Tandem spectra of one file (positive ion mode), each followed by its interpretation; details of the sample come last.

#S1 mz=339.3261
[57.0702 <79> C4H9+; 69.0700 <100> C5H9+; 71.0856 <61> C5H11+; 81.0700 <93> C6H9+; 83.0856 <96> C6H11+; 95.0856 <95> C7H11+; 97.1013 <68> C7H13+; 109.1013 <54> C8H13+; 121.1013 <54>; 135.1170 <54> C10H15+]
What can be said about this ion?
[M+H-H2O]+ of C22H44O3; a weak lead is 8-hydroxydocosanoic acid, CCCCCCCCCCCCCCC(O)CCCCCCC(=O)O or something close to it. Likely class: Fatty Acyls. (p = 0.51). RT 503 s.

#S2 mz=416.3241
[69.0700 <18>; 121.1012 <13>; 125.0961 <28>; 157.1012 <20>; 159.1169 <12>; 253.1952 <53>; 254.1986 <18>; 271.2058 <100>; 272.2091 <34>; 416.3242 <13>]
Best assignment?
[M+H]+ of C27H42O3; a weak lead is diosgenin, CC1CCC2(OC1)OC1CC3C4CC=C5CC(O)CCC5(C)C4CCC3(C)C1C2C or something close to it. What was isolated is the M+1 isotope of that ion. (p = 0.69). RT 503 s.

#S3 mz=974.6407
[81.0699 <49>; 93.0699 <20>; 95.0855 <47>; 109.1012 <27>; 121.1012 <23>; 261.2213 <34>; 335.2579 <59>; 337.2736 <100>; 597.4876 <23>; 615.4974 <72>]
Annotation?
Fragments with one fitting formula: 109.1012 C8H13+, 95.0855 C7H11+, 93.0699 C7H9+, 81.0699 C6H9+. RT 504 s.

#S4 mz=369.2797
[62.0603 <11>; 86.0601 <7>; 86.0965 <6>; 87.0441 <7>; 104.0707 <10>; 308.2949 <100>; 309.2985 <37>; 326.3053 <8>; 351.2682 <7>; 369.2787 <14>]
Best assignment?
Best ion formula, uncertain: C25H37O2+. A better scan would help confirm this. Much of the strong signal is not assigned to this ion. RT 504 s.

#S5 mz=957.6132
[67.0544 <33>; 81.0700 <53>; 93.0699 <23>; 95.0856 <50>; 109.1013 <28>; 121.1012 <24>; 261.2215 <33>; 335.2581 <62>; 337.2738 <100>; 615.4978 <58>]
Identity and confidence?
Fragments with one fitting formula: 109.1013 C8H13+, 95.0856 C7H11+, 93.0699 C7H9+, 81.0700 C6H9+, 67.0544 C5H7+. RT 505 s.

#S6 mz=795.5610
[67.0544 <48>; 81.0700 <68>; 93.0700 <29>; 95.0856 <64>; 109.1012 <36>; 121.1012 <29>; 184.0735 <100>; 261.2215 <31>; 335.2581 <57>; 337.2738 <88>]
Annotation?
Fragments with one fitting formula: 109.1012 C8H13+, 95.0856 C7H11+, 93.0700 C7H9+, 81.0700 C6H9+, 67.0544 C5H7+. RT 505 s.

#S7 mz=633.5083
[67.0544 <64> C5H7+; 69.0700 <36> C5H9+; 81.0700 <94> C6H9+; 93.0700 <38> C7H9+; 95.0856 <94> C7H11+; 107.0857 <34> C8H11+; 109.1013 <51> C8H13+; 121.1013 <35>; 335.2581 <49> C21H35O3+; 337.2739 <100> C21H37O3+]
Which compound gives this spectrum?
Best ion formula, uncertain: C39H69O6+. RT 505 s.

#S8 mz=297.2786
[57.0702 <68> C4H9+; 69.0700 <79> C5H9+; 71.0856 <72> C5H11+; 81.0700 <88> C6H9+; 83.0856 <77> C6H11+; 95.0856 <100> C7H11+; 97.1012 <71> C7H13+; 135.1169 <75> C10H15+; 247.2421 <73> C18H31+; 256.2635 <66>]
What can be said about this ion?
Tentatively the lipid FA 18:1 methyl ester (C19H36O2, [M+H]+). (p = 0.64). RT 506 s.

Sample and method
Sample origin: Alternaria
Mass spectrometer: Q Exactive
Extract: ethyl acetate
Method: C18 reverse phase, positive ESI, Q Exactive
Time: 3 weeks
Material: fungal culture extract
Dataset: Chemical and Genetic Fungal Diversity
Accession: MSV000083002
